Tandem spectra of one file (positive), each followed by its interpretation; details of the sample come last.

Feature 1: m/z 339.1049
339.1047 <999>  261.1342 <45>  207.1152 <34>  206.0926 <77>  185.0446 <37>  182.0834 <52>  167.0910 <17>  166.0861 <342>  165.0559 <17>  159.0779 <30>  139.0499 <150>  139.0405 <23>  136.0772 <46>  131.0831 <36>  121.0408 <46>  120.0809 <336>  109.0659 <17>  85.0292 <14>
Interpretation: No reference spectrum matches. Formula: undetermined. By mass alone: 139.0499 C6H7N2O2+, 120.0809 C8H10N+. Elutes at 37 s.

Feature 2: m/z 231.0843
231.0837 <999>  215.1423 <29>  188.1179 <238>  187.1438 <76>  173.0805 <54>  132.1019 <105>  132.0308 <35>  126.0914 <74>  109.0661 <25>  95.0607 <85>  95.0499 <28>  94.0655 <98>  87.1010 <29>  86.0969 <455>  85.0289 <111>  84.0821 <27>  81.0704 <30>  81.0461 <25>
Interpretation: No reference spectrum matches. Formula: undetermined. By mass alone: 126.0914 C7H12NO+, 95.0607 C5H7N2+, 94.0655 C6H8N+, 81.0704 C6H9+. Elutes at 38 s.

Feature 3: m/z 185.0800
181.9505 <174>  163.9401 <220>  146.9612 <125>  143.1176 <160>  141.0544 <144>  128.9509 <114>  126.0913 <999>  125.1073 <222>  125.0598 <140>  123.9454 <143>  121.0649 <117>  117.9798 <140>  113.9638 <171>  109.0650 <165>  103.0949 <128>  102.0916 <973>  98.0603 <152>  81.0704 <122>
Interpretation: Ion formula C9H13O4+; adduct and structure open. A better scan would help confirm this. Much of the strong signal is not assigned to this ion. Elutes at 38 s.

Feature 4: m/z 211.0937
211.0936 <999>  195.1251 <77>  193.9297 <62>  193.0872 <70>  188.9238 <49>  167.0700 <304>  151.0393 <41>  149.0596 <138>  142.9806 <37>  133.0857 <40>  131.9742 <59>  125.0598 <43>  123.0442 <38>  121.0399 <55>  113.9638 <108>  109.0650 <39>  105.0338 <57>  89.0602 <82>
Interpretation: Ion formula C9H16NaO4+; adduct and structure open. This ion alone may not settle the call. Elutes at 39 s.

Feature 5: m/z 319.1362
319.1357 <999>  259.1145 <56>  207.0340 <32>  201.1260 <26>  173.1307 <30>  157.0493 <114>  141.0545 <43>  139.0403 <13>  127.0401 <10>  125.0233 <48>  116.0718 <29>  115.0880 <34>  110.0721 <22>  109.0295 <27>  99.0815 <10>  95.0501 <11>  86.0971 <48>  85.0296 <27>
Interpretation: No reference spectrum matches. Formula: undetermined. Precursor loses C2H4O2 to 259.1145. By mass alone: 141.0545 C7H9O3+, 125.0233 C6H5O3+, 86.0971 C5H12N+. Elutes at 39 s.

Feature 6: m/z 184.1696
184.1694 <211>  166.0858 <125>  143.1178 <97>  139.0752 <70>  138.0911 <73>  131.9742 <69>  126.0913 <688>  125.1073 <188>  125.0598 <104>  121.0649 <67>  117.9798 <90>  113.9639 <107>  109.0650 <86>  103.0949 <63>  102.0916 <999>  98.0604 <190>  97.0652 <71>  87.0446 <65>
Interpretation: C11H22NO+; most likely C11H21NO as [M+H]+. No structure assigned. Elutes at 40 s.
Peaks:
  m/z 97.0652 C6H9O+ loss of C5H13N
  m/z 98.0604 C5H8NO+ loss of C6H14
  m/z 102.0916 C5H12NO+ loss of C6H10
  m/z 126.0913 C7H12NO+ loss of C4H10
  m/z 184.1694 C11H22NO+ (precursor)

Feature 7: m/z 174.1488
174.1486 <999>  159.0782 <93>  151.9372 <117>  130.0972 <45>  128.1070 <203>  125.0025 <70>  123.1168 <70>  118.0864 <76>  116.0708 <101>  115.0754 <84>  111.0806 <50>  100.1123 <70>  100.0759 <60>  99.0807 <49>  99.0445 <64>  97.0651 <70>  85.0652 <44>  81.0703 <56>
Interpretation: C9H20NO2+; most likely C9H19NO2 as [M+H]+. No structure assigned. Elutes at 40 s.
Peaks:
  m/z 81.0703 C6H9+ loss of C3H11NO2
  m/z 85.0652 C5H9O+ loss of C4H11NO
  m/z 97.0651 C6H9O+ loss of C3H11NO
  m/z 99.0807 C6H11O+ loss of C3H9NO
  m/z 100.0759 C5H10NO+ loss of C4H10O
  m/z 100.1123 C6H14N+ loss of C3H6O2
  m/z 111.0806 C7H11O+ loss of C2H9NO
  m/z 115.0754 C6H11O2+ loss of C3H9N
  m/z 116.0708 C5H10NO2+ loss of C4H10
  m/z 118.0864 C5H12NO2+ loss of C4H8
  m/z 128.1070 C7H14NO+ loss of C2H6O
  m/z 174.1486 C9H20NO2+ (precursor)

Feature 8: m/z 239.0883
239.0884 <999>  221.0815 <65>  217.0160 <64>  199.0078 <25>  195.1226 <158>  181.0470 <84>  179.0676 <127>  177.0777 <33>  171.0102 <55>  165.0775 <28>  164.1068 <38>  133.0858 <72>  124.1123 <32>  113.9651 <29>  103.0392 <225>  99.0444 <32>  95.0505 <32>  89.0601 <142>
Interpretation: C10H16NaO5+; most likely C10H16O5 as [M+Na]+. No structure assigned. A better scan would help confirm this. Elutes at 41 s.
Peaks:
  m/z 89.0601 C4H9O2+
  m/z 99.0444 C5H7O2+
  m/z 103.0392 C4H7O3+
  m/z 133.0858 C6H13O3+
  m/z 179.0676 C8H12NaO3+ loss of C2H4O2
  m/z 181.0470 C7H10NaO4+ loss of C3H6O
  m/z 239.0884 C10H16NaO5+ (precursor)

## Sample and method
Listed for the study as a whole: Homo sapiens, environmental samples
MS platform: Orbitrap (Q-Exactive)
Preparation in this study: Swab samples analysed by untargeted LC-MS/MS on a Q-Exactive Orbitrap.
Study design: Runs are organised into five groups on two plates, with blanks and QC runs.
Run details: material: swab
